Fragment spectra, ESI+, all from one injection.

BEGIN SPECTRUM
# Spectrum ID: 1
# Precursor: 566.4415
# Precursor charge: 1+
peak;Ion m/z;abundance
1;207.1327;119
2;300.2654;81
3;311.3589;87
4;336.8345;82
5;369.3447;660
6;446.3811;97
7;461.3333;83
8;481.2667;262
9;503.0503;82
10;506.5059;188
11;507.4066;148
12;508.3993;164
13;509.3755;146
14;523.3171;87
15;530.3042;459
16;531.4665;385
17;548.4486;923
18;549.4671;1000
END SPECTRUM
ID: Ion formula probably C33H60NO6+. Some main peaks are unassigned, so the spectrum may be mixed. RT 2246 s.

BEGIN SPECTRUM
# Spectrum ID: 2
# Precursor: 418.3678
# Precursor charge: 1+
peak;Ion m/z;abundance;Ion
1;91.0544;104;C7H7+
2;105.0334;1000;C7H5O+
3;109.1018;74;C8H13+
4;117.0693;76;C9H9+
5;123.1173;73;C9H15+
6;132.1380;618;C7H18NO+
7;133.1416;154;
8;135.0800;67;C9H11O+
9;140.1038;76;
10;263.2360;319;C18H31O+
11;287.3135;137;
12;301.2188;72;
13;313.1074;71;
14;327.1120;146;
15;383.2932;144;
16;400.3278;192;
17;401.1624;136;
18;418.3704;668;precursor
END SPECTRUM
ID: Ion formula probably C27H48NO2+. A better scan would help confirm this. (p = 0.76). RT 2266 s.
Ranked candidates for C27H44O2 [M+NH4]+: 0.15 alfacalcidol, C=C1C(=CC=C2CCCC3(C)C2CCC3C(C)CCCC(C)C)CC(O)CC1O | 0.04 Calcidiol, C=C1CCC(O)CC1=CC=C1CCCC2(C)C1CCC2C(C)CCCC(C)(C)O | 0.81 something else

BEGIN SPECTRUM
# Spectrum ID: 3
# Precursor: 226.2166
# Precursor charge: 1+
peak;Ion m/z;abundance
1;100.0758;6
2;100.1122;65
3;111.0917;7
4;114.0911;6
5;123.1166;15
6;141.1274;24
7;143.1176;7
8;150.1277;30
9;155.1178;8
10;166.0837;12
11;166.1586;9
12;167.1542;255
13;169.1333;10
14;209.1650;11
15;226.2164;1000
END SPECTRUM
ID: Ion formula probably C14H28NO+. The call may need more than this one scan. RT 2269 s.

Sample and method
Source: Homo sapiens
MS platform: LTQ Orbitrap Velos
This injection: material: primary human airway epithelial cells; treatment: icMERS-CoV infection; extract: MPLEx chloroform/methanol, lipid phase; method: lipidomics, positive mode, LC-MS/MS, LTQ Orbitrap Velos; time: 0 h
Study: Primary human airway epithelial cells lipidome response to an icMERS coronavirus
